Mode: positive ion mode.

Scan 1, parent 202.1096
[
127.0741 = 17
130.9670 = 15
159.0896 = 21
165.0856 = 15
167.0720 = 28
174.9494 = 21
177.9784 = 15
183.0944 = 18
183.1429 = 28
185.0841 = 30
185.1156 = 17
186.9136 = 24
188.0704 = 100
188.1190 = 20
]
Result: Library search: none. Formula: undetermined. Losses from the precursor: NH3 to 185.0841, H2O + NH3 to 167.0720. RT = 1.3 min

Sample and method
Sample origin: Homo sapiens
Instrument: maXis
Material: skin swab, upper back
Method: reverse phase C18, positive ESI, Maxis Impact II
Time: Week 11
Clinical group: healthy
Study: Lululemon clothes study
